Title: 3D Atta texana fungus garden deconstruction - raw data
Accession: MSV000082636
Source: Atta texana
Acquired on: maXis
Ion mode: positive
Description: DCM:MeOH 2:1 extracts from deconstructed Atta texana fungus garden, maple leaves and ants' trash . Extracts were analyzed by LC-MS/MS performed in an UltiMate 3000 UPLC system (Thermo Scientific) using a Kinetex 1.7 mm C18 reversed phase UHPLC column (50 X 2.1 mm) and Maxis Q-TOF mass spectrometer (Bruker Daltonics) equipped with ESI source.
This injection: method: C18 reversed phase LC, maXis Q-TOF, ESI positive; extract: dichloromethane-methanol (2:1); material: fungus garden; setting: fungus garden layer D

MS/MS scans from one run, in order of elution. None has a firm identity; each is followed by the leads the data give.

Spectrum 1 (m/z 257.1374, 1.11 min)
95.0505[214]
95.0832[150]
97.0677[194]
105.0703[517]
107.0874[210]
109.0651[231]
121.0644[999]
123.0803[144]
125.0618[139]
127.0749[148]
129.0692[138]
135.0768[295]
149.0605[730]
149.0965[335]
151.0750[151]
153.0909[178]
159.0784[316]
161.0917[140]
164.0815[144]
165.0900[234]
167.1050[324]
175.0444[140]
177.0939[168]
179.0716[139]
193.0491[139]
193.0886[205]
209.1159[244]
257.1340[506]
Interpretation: Fragments with one fitting formula: 149.0965 C10H13O+, 123.0803 C8H11O+, 109.0651 C7H9O+, 105.0703 C8H9+.

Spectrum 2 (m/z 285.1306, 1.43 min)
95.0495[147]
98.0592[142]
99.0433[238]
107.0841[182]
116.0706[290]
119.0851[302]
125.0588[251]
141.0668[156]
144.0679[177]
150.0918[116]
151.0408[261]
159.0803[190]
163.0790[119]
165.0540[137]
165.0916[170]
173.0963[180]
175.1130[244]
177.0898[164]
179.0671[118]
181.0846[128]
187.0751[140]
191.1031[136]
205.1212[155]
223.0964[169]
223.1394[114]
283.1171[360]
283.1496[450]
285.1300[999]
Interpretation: Fragments with one fitting formula: 119.0851 C9H11+, 116.0706 C5H10NO2+, 95.0495 C6H7O+.

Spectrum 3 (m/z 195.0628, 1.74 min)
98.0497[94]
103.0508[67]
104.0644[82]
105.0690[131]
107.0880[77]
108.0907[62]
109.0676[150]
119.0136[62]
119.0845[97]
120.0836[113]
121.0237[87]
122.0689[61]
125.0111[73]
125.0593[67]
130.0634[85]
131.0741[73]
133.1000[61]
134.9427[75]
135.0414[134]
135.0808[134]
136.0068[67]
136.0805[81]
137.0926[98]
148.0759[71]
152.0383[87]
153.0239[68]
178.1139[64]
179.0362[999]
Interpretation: Tentative composition C8H12NaO4+. Some main peaks are unassigned, so the spectrum may be mixed.

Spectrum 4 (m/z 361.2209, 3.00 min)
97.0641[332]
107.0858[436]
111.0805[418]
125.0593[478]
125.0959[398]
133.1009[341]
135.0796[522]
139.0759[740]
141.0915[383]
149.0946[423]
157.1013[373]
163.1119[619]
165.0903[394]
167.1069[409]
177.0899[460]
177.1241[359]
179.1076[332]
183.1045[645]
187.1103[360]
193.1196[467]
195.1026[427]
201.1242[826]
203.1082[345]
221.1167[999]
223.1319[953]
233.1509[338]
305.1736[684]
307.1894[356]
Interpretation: Mass differences fit 3 H2O to 307.1894. Fragments with one fitting formula: 163.1119 C11H15O+, 157.1013 C12H13+, 141.0915 C8H13O2+, 139.0759 C8H11O2+, 125.0959 C8H13O+, 111.0805 C7H11O+, 107.0858 C8H11+.

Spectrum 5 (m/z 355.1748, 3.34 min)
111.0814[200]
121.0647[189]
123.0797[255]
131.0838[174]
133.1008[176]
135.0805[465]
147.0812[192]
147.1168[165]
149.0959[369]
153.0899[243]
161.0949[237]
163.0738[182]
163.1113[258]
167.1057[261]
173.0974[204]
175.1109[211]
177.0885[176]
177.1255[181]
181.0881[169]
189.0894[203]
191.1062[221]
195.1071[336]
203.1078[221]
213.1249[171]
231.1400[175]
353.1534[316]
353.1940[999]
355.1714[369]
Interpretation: Mass differences fit C6H12O6 to 175.1109. Fragments with one fitting formula: 149.0959 C10H13O+, 147.1168 C11H15+, 135.0805 C9H11O+, 121.0647 C8H9O+.

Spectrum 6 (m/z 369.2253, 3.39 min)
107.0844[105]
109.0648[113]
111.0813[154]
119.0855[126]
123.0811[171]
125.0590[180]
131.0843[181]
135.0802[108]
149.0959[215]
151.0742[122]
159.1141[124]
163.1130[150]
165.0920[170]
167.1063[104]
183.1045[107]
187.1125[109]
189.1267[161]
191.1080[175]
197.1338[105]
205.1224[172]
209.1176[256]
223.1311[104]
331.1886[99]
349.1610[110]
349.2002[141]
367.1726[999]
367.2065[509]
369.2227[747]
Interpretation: Fragments with one fitting formula: 149.0959 C10H13O+, 123.0811 C8H11O+, 119.0855 C9H11+, 109.0648 C7H9O+.

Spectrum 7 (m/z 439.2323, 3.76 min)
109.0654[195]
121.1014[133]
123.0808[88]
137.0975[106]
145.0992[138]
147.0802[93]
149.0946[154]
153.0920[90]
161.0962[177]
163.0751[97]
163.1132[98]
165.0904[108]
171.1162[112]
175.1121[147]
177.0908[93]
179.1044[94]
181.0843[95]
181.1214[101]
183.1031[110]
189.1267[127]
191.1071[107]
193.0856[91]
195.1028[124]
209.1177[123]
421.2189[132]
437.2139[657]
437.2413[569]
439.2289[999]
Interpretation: Fragments with one fitting formula: 171.1162 C13H15+, 123.0808 C8H11O+, 109.0654 C7H9O+.

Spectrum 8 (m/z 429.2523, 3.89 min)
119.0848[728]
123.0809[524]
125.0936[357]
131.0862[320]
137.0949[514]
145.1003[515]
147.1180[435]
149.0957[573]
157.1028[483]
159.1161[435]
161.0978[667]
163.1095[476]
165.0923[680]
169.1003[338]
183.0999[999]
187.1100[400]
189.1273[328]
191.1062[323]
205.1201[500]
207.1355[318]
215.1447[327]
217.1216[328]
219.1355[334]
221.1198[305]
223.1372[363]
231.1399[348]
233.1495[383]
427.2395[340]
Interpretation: Fragments with one fitting formula: 169.1003 C13H13+, 159.1161 C12H15+, 131.0862 C10H11+, 123.0809 C8H11O+, 119.0848 C9H11+.

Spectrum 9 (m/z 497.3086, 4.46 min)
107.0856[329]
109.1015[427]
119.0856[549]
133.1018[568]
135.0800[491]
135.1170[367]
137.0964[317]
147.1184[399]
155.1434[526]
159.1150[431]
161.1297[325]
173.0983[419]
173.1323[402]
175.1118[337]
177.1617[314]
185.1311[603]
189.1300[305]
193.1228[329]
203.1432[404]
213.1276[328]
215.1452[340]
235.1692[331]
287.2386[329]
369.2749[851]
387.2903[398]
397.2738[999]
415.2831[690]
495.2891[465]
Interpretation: Tentative composition C27H45O8+. This scan alone may not settle the call. (p = 0.78).
Assigned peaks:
- m/z 107.0856 C8H11+
- m/z 109.1015 C8H13+
- m/z 119.0856 C9H11+
- m/z 135.0800 C9H11O+
- m/z 137.0964 C9H13O+
- m/z 155.1434 C10H19O+
- m/z 173.1323 C13H17+
- m/z 175.1118 C12H15O+
- m/z 193.1228 C12H17O2+
- m/z 203.1432 C14H19O+
- m/z 213.1276 C15H17O+
- m/z 235.1692 C15H23O2+
- m/z 387.2903 C25H39O3+ loss of C2H6O5
- m/z 397.2738 C26H37O3+ loss of CH8O5
- m/z 415.2831 C26H39O4+ loss of CH6O4

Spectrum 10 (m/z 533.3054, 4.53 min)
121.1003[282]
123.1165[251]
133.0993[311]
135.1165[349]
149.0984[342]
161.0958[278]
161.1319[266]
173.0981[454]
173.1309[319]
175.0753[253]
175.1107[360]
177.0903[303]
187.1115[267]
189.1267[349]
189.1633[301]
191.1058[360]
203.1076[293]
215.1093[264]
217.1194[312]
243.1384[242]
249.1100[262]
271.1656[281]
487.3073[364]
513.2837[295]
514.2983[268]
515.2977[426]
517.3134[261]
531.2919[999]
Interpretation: Fragments with one fitting formula: 161.1319 C12H17+, 123.1165 C9H15+.

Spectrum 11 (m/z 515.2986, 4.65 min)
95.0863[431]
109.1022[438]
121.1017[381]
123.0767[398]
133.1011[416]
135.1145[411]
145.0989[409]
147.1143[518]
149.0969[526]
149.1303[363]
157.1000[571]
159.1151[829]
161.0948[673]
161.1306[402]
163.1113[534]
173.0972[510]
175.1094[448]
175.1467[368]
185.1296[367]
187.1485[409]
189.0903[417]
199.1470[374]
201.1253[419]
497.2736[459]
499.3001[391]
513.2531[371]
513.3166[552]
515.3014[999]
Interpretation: Tentative composition C30H43O7+. This scan alone may not settle the call.

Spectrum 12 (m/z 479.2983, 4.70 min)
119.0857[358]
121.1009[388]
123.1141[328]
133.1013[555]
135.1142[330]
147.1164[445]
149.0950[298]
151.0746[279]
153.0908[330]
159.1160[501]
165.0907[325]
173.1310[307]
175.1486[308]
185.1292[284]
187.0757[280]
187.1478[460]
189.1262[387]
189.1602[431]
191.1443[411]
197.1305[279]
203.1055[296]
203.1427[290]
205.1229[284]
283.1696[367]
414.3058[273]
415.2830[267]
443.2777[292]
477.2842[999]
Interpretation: Tentative composition C27H43O7+.

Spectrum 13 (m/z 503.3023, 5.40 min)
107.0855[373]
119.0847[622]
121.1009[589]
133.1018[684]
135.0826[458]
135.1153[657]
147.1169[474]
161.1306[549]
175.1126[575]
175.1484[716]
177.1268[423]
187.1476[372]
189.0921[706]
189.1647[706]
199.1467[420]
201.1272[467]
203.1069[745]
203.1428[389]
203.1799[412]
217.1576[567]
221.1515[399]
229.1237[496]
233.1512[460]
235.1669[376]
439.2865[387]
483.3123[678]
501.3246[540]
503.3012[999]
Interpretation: Tentative composition C29H43O7+. This scan alone may not settle the call.

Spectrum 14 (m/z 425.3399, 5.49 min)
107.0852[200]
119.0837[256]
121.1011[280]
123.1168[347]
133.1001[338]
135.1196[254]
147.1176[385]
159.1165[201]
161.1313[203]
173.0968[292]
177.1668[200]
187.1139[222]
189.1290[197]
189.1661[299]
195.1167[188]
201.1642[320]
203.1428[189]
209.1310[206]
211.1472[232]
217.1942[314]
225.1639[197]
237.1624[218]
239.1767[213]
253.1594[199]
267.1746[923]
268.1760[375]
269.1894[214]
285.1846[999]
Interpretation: Tentative composition C29H45O2+. (p = 0.65).
Assigned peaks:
- m/z 107.0852 C8H11+
- m/z 123.1168 C9H15+
- m/z 147.1176 C11H15+
- m/z 159.1165 C12H15+
- m/z 173.0968 C12H13O+
- m/z 195.1167 C15H15+
- m/z 201.1642 C15H21+
- m/z 203.1428 C14H19O+
- m/z 211.1472 C16H19+
- m/z 217.1942 C16H25+
- m/z 225.1639 C17H21+
- m/z 237.1624 C18H21+ loss of C11H24O2
- m/z 253.1594 C18H21O+ loss of C11H24O
- m/z 267.1746 C19H23O+ loss of C10H22O
- m/z 269.1894 C19H25O+ loss of C10H20O
- m/z 285.1846 C19H25O2+ loss of C10H20

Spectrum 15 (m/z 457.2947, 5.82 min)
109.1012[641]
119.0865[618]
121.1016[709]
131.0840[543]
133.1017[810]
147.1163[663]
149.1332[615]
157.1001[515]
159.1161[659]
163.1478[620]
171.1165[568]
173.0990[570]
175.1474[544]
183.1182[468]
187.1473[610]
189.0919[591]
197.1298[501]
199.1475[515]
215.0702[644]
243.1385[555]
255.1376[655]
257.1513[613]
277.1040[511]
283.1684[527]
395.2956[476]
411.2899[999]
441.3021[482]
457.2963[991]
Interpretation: C28H41O5+; most likely C28H40O5 as [M+H]+. No structure assigned. (p = 0.84).
Assigned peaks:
- m/z 109.1012 C8H13+
- m/z 147.1163 C11H15+
- m/z 149.1332 C11H17+
- m/z 157.1001 C12H13+
- m/z 159.1161 C12H15+
- m/z 163.1478 C12H19+
- m/z 171.1165 C13H15+
- m/z 175.1474 C13H19+
- m/z 187.1473 C14H19+
- m/z 199.1475 C15H19+
- m/z 215.0702 C13H11O3+
- m/z 243.1385 C16H19O2+
- m/z 255.1376 C17H19O2+
- m/z 283.1684 C19H23O2+ loss of C9H18O3
- m/z 395.2956 C27H39O2+ loss of CH2O3
- m/z 411.2899 C27H39O3+ loss of CH2O2
- m/z 457.2963 precursor
Chance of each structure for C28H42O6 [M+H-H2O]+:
- Ambruticin, CCC1OC(C(C)=CC(C)C=CC2C(C)C2C=CC2OC(CC(=O)O)CC(O)C2O)CC=C1C, p=0.12
- not listed, p=0.88

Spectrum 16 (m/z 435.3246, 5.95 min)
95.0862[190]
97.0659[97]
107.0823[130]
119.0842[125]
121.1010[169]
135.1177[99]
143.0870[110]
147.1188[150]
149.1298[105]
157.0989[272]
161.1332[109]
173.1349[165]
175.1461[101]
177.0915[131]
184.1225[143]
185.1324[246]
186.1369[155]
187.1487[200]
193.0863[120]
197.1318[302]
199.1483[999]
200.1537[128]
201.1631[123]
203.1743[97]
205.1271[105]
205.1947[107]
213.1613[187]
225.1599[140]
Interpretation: Tentative composition C30H43O2+. This scan alone may not settle the call. (p = 0.81).
Assigned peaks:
- m/z 95.0862 C7H11+
- m/z 161.1332 C12H17+
- m/z 177.0915 C11H13O2+
- m/z 185.1324 C14H17+
- m/z 187.1487 C14H19+
- m/z 197.1318 C15H17+
- m/z 199.1483 C15H19+
- m/z 201.1631 C15H21+
- m/z 205.1947 C15H25+

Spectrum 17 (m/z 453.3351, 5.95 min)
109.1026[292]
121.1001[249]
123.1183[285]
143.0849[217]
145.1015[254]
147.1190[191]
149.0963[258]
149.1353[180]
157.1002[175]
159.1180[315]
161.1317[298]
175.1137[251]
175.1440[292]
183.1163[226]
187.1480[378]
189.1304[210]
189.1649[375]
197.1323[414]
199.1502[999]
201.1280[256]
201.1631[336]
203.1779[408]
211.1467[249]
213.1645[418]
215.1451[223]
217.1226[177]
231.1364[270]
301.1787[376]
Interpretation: The ion is C30H45O3+.

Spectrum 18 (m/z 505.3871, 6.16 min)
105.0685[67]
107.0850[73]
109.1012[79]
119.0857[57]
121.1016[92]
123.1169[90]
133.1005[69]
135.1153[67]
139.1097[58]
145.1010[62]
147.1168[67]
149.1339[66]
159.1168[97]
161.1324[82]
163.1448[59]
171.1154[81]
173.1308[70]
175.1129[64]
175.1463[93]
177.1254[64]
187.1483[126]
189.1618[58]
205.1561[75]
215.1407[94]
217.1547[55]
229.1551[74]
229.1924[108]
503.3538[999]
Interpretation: Tentative composition C31H53O5+. Some main peaks are unassigned, so the spectrum may be mixed.

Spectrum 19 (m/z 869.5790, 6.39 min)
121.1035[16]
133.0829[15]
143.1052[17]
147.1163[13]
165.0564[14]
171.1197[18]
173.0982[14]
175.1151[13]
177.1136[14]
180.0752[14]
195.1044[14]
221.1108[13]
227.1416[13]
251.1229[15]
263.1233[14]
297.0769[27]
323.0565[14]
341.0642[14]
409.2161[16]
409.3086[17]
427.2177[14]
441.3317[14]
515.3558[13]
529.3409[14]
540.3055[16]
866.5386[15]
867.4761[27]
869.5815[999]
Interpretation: Tentative composition C42H86NaO16+. This ion alone may not settle the call.
